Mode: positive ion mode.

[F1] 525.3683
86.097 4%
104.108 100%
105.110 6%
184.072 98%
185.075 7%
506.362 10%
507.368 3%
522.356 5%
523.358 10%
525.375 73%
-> Composition C26H55NO7P+; not identified further. Likely class: Glycerophospholipids. The selected precursor is its M+1 isotope peak. Retention 8.8 min. Energy setting: 20.

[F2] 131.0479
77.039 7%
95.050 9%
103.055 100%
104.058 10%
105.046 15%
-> C9H7O+; most likely C9H6O as [M+H]+. No structure assigned. Retention 8.9 min. Energy setting: 20.
Fragment ions: 77.039: C6H5+ (loss of C3H2O); 103.055: C8H7+ (loss of CO)

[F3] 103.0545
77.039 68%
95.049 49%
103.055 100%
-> Composition C8H7+; not identified further. Possibly formed in the source. Retention 8.9 min. Energy setting: 20.
Fragment ions: 77.039: C6H5+ (loss of C2H2); 103.055: precursor

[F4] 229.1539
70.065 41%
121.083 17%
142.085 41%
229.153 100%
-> Best ion formula, uncertain: C11H21N2O3+. Likely class: Carboxylic acids and derivatives. Retention 8.9 min. Energy setting: 20.
Fragment ions: 70.065: C4H8N+ (loss of C7H13NO3); 142.085: C7H12NO2+ (loss of C4H9NO); 229.153: precursor

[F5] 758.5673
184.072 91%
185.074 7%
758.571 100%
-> A weak lead: PC 34:2, C42H80NO8P, [M+H]+. A better scan would help confirm this. Retention 8.9 min. Energy setting: 20.
Fragment ions: 184.072: C5H15NO4P+; 758.571: precursor

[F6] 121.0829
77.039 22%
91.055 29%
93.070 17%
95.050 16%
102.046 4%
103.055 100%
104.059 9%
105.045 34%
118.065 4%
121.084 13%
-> Best ion formula, uncertain: C8H10N+. The selected precursor is its M+1 isotope peak. Retention 9.0 min. Energy setting: 20.

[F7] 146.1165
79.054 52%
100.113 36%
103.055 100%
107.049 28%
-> Composition C7H16NO2+; not identified further. Much of the strong signal is not assigned to this ion. Retention 9.0 min. Energy setting: 20.

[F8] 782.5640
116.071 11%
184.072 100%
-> A weak lead: PC 36:4, C44H80NO8P, [M+H]+. Retention 9.0 min. Energy setting: 20.
Fragment ions: 116.071: C5H10NO2+; 184.072: C5H15NO4P+

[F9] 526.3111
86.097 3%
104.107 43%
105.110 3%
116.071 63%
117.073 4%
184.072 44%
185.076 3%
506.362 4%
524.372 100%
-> Best ion formula, uncertain: C24H49NO9P+. The call may need more than this one scan. Retention 9.0 min. Energy setting: 20.
Fragment ions: 104.107: C5H14NO+; 116.071: C5H10NO2+; 184.072: C5H15NO4P+

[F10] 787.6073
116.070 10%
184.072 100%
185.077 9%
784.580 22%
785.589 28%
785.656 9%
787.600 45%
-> Best ion formula, uncertain: C44H85NO8P+. The selected precursor is its M+1 isotope peak. Retention 9.1 min. Energy setting: 20.

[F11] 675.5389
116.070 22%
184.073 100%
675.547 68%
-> A weak lead: SM 32:1;O2, C37H75N2O6P, [M+H]+. Retention 9.1 min. Energy setting: 20.
Fragment ions: 116.070: C5H10NO2+; 184.073: C5H15NO4P+; 675.547: precursor

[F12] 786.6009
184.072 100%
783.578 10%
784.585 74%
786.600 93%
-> Best ion formula, uncertain: C44H85NO8P+. Retention 9.2 min. Energy setting: 20.
Fragment ions: 184.072: C5H15NO4P+; 786.600: precursor

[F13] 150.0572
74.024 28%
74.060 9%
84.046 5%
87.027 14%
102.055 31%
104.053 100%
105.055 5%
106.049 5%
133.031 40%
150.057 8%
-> Likely Methionine, CSCCC(N)C(=O)O (C5H11NO2S, [M+H]+). Likely class: Carboxylic acids and derivatives. Retention 9.2 min. Energy setting: 20.
Ranked candidates for C5H11NO2S [M+H]+: 0.85 Methionine, CSCCC(N)C(=O)O; 0.15 not listed
Fragment ions: 74.024: C2H4NO2+ (loss of C3H8S); 74.060: C3H8NO+ (loss of C2H4OS); 84.046: C4H6NO+ (loss of CH6OS); 87.027: C4H7S+ (loss of CH5NO2); 102.055: C4H8NO2+ (loss of CH4S); 104.053: C4H10NS+ (loss of CH2O2); 133.031: C5H9O2S+ (loss of NH3); 150.057: precursor

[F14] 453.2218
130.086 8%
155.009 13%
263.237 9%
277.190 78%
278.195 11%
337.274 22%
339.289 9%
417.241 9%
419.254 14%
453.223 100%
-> C22H33N2O8+; most likely C22H32N2O8 as [M+H]+. No structure assigned. A better scan would help confirm this. Retention 9.3 min. Energy setting: 20.
Ranked candidates for C22H32N2O8 [M+H]+: 0.10 CNCCCC(C#N)(c1ccc(OC2OC(C(=O)O)C(O)C(O)C2O)c(OC)c1)C(C)C (in silico); 0.90 not listed
Fragment ions: 130.086: C6H12NO2+; 155.009: C5H3N2O4+; 263.237: C18H31O+ (loss of C4H2N2O7); 277.190: C16H25N2O2+ (loss of C6H8O6); 453.223: precursor

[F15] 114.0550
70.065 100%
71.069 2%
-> C5H8NO2+; most likely C5H7NO2 as [M+H]+. No structure assigned. The spectrum may be mixed. Retention 9.3 min. Energy setting: 20.
Ranked candidates for C5H7NO2 [M+H]+: 0.24 3,4-Dihydro-2H-pyrrole-5-carboxylic acid, O=C(O)C1=NCCC1; 0.05 6-oxa-1-azabicyclo[3.2.0]heptan-7-one, O=C1OC2CCCN12; 0.71 not listed
Fragment ions: 70.065: C4H8N+ (loss of CO2)

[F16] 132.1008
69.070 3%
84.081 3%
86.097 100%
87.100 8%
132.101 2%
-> Tentatively Leucine, CC(C)CC(N)C(=O)O or a related isomer (C6H13NO2, [M+H]+). Likely class: Carboxylic acids and derivatives. Retention 9.3 min. Energy setting: 20.
Ranked candidates for C6H13NO2 [M+H]+: 0.60 Leucine, CC(C)CC(N)C(=O)O; 0.09 Isoleucine, CCC(C)C(N)C(=O)O; 0.31 not listed
Fragment ions: 86.097: C5H12N+ (loss of CH2O2); 132.101: precursor

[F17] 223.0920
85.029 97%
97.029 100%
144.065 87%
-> Best ion formula, uncertain: C7H15N2O6+. Likely class: Organooxygen compounds. Retention 9.3 min. Energy setting: 20.
Ranked candidates for C7H14N2O6 [M+H]+: 0.33 NC(=O)NC1OC(CO)C(O)C(O)C1O; 0.67 not listed
Fragment ions: 85.029: C4H5O2+ (loss of C3H10N2O4); 97.029: C5H5O2+ (loss of C2H10N2O4); 144.065: C6H10NO3+ (loss of CH5NO3)

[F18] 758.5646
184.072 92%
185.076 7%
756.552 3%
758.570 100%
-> Probably PC 34:2, C42H80NO8P, as [M+H]+. A better scan would help confirm this. Retention 9.4 min. Energy setting: 20.
Fragment ions: 184.072: C5H15NO4P+; 758.570: precursor

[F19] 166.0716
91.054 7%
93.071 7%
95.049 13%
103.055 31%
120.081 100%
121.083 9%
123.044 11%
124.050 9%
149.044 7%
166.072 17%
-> Best ion formula, uncertain: C6H8N5O+. A better scan would help confirm this. Much of the strong signal is not assigned to this ion. Retention 9.4 min. Energy setting: 20.

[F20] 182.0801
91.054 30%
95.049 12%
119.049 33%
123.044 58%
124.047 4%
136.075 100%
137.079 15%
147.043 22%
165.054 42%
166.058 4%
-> Likely Tyrosine, NC(Cc1ccc(O)cc1)C(=O)O (C9H11NO3, [M+H]+). Likely class: Carboxylic acids and derivatives. Retention 9.5 min. Energy setting: 20.
Ranked candidates for C9H11NO3 [M+H]+: 0.90 Tyrosine, NC(Cc1ccc(O)cc1)C(=O)O; 0.10 not listed
Fragment ions: 91.054: C7H7+ benzyl/tropylium; 95.049: C6H7O+ (*c1ccc(O)cc1); 119.049: C8H7O+ (loss of CH5NO2); 123.044: C7H7O2+ (loss of C2H5NO); 136.075: C8H10NO+ tyrosine immonium; 147.043: C9H7O2+ (loss of H2O + NH3); 165.054: C9H9O3+ (loss of NH3)

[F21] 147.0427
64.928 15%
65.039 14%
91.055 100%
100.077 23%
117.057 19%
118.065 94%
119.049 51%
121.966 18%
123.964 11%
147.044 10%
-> Composition C9H7O2+; not identified further. Possibly formed in the source. Retention 9.5 min. Energy setting: 20.

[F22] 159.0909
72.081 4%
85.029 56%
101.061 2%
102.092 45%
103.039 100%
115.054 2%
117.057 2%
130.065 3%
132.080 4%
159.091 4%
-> Best ion formula, uncertain: C10H11N2+. The call may need more than this one scan. Much of the strong signal is not assigned to this ion. Retention 9.5 min. Energy setting: 20.

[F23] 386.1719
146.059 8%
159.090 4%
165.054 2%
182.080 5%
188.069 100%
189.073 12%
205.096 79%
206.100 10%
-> Likely O=C(O)C(Cc1ccc(O)cc1)NC(Cc1c[nH]c2ccccc12)C(=O)O (C20H20N2O5, [M+NH4]+). Retention 9.5 min. Energy setting: 20.
Ranked candidates for C20H20N2O5 [M+NH4]+: 0.76 O=C(O)C(Cc1ccc(O)cc1)NC(Cc1c[nH]c2ccccc12)C(=O)O; 0.24 not listed
Fragment ions: 146.059: C9H8NO+; 182.080: C9H12NO3+ (*NC(Cc1ccc(O)cc1)C(=O)O); 188.069: C11H10NO2+ (*C(Cc1c[nH]c2ccccc12)C(=O)O); 205.096: C11H13N2O2+ (*NC(Cc1c[nH]c2ccccc12)C(=O)O)

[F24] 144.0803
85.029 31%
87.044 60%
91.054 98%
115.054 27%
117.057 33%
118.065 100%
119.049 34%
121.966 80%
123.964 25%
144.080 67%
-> Best ion formula, uncertain: C10H10N+. Possibly formed in the source. Retention 9.5 min. Energy setting: 20.

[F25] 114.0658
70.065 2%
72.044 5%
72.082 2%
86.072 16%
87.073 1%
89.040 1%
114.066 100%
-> [M+H]+ of C4H7N3O; best candidate, uncertain: Creatinine, CN1CC(=O)NC1=N. Retention 9.5 min. Energy setting: 20.
Ranked candidates for C4H7N3O [M+H]+: 0.58 Creatinine, CN1CC(=O)NC1=N; 0.42 not listed
Fragment ions: 72.044: C3H6NO+ (loss of CH2N2); 86.072: C3H8N3+ (loss of CO); 114.066: precursor

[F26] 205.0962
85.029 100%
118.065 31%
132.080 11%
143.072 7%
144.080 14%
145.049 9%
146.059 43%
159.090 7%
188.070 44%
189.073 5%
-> Likely Tryptophan, NC(Cc1c[nH]c2ccccc12)C(=O)O (C11H12N2O2, [M+H]+). Retention 9.5 min. Energy setting: 20.
Ranked candidates for C11H12N2O2 [M+H]+: 0.82 Tryptophan, NC(Cc1c[nH]c2ccccc12)C(=O)O; 0.18 not listed
Fragment ions: 85.029: C4H5O2+ (loss of C7H8N2); 118.065: C8H8N+ (*c1c[nH]c2ccccc12); 132.080: C9H10N+ (*Cc1c[nH]c2ccccc12); 144.080: C10H10N+ (loss of CH3NO2); 146.059: C9H8NO+ (loss of C2H5NO); 159.090: C10H11N2+ tryptophan immonium; 188.070: C11H10NO2+ (loss of NH3)

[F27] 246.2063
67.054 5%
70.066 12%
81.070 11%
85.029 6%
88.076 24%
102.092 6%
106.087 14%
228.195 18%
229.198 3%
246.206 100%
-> C13H28NO3+; most likely C13H27NO3 as [M+H]+. No structure assigned. Retention 9.5 min. Energy setting: 20.
Fragment ions: 67.054: C5H7+ (loss of C8H21NO3); 70.066: C4H8N+ (loss of C9H20O3); 81.070: C6H9+ (loss of C7H19NO3); 85.029: C4H5O2+ (loss of C9H23NO); 88.076: C4H10NO+ (loss of C9H18O2); 102.092: C5H12NO+ (loss of C8H16O2); 106.087: C4H12NO2+ (loss of C9H16O); 228.195: C13H26NO2+ (loss of H2O); 246.206: precursor

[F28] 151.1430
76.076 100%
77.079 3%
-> Composition C6H19N2O2+; not identified further. Retention 9.6 min. Energy setting: 20.
Fragment ions: 76.076: C3H10NO+ (loss of C3H9NO)

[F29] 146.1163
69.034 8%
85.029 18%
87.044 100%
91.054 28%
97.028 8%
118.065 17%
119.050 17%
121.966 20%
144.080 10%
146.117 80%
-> [M]+ of C7H16NO2; best candidate, uncertain: Acetylcholine, CC(=O)OCC[N+](C)(C)C. Retention 9.6 min. Energy setting: 20.
Ranked candidates for C7H16NO2 [M]+: 0.66 Acetylcholine, CC(=O)OCC[N+](C)(C)C; 0.08 Deoxycarnitine, C[N+](C)(C)CCCC(=O)O; 0.05 2-formyloxypropyl(trimethyl)azanium, CC(C[N+](C)(C)C)OC=O; 0.03 3-formyloxypropyl(trimethyl)azanium, C[N+](C)(C)CCCOC=O; 0.18 not listed
Fragment ions: 69.034: C4H5O+ (loss of C3H11NO); 87.044: C4H7O2+ (loss of C3H9N); 146.117: precursor

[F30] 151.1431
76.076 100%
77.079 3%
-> Composition C6H19N2O2+; not identified further. Retention 9.6 min. Energy setting: 20.
Fragment ions: 76.076: C3H10NO+ (loss of C3H9NO)

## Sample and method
Organism: Homo sapiens
Mass spectrometer: Bruker Impact II QqTOF
Study design: Serum metabolomics of adults with NAFLD-related cirrhosis, grouped as compensated or decompensated at baseline. The study asks whether serum metabolic signatures support gut microbial signatures of hepatic decompensation.
Material: serum
Clinical group: compensated NAFLD-related cirrhosis
Method: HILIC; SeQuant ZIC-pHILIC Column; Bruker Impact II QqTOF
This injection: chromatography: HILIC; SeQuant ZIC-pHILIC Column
Project: Cirrhosis-related metabolomics study
